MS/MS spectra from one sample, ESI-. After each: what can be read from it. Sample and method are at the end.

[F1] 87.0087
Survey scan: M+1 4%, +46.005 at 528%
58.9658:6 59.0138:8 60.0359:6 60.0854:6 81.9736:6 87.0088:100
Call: Losses from the precursor: CO to 59.0138. Composition C3H3O3-; not identified further. Observed at 9.5 min. Energy setting: 77.

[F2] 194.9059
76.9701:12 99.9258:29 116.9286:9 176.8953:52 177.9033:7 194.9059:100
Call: Likely inorganic or metal-containing ion. (p = 0.80). Observed at 9.5 min. Energy setting: 77.

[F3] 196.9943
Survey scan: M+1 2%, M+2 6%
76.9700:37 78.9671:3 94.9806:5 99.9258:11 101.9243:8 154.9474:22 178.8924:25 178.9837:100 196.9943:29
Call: Likely inorganic or metal-containing ion. (p = 0.80). Observed at 9.5 min. Energy setting: 77.

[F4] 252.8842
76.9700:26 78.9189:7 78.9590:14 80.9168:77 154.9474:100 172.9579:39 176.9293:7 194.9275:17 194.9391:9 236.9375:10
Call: Likely inorganic or metal-containing ion. (p = 0.80). Observed at 9.5 min. Energy setting: 77.

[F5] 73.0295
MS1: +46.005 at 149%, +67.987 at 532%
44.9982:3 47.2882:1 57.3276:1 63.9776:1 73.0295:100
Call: Losses from the precursor: C2H4 to 44.9982. Composition C3H5O2-; not identified further. (p = 1.00). Observed at 9.5 min. Energy setting: 77.
Structure candidates, most likely first: propionate, CCC(=O)O as [M-H]-: 0.10 | Hydroxyacetone, CC(=O)CO as [M-H]-: 0.04 | Glycerol, OCC(O)CO as [M-H-H2O]-: 0.03 | none of these: 0.83

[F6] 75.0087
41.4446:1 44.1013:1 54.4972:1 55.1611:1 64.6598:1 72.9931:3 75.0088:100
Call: Composition C2H3O3-; not identified further. This scan alone may not settle the call. Observed at 9.5 min. Energy setting: 77.

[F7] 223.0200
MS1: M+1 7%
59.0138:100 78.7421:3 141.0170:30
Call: Reads as salt cluster ion (C6H9O6Na2-). (p = 0.97). Observed at 9.5 min. Energy setting: 77.

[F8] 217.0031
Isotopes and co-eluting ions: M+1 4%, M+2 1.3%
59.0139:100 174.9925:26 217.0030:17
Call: Losses from the precursor: C2H2O to 174.9925. Small ions: 59.0139 C2H3O2-. Formula candidates: C4H11O6P2- 0.17. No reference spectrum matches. Observed at 9.5 min. Energy setting: 77.

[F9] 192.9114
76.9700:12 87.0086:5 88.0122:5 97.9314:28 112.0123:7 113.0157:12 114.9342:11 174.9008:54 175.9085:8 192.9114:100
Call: Likely inorganic or metal-containing ion. (p = 0.80). Observed at 9.6 min. Energy setting: 77.

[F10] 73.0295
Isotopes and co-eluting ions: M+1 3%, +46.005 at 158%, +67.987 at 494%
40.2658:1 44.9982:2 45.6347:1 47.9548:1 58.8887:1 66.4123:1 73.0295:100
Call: Losses from the precursor: C2H4 to 44.9982. Composition C3H5O2-; not identified further. Possibly formed in the source. Observed at 9.6 min. Energy setting: 77.

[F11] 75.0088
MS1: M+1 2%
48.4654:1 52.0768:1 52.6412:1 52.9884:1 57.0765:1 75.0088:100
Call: Composition C2H3O3-; not identified further. Observed at 9.6 min. Energy setting: 77.

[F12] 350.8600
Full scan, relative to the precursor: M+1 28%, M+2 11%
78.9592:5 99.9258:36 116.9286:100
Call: Likely inorganic or metal-containing ion. (p = 0.80). Observed at 9.6 min. Energy setting: 77.

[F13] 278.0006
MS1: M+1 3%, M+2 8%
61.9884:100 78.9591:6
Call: Formula candidates: C7H9N3O5PS- 0.14. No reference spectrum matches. Observed at 9.6 min. Energy setting: 77.

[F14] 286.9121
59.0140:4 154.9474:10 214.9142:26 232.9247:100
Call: Likely inorganic or metal-containing ion. This scan alone may not settle the call. (p = 0.78). Observed at 9.6 min. Energy setting: 77.

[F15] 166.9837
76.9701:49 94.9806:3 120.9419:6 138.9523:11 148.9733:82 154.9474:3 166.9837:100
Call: Likely inorganic or metal-containing ion. (p = 0.80). Observed at 9.6 min. Energy setting: 77.

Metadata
Organism or sample type: Mus musculus
MS platform: Thermo orbitrap exploris 240
Sample metadata: genotype: MBC knockout; material: differentiated brown adipocytes; time: 24 h; treatment: 13C-labelled BCAA (Leu, Ile, Val) tracer; Cell; chromatography: HILIC; ACQUITY UPLC BEH Amide (100 × 2.1mm, 1.7um)
Study: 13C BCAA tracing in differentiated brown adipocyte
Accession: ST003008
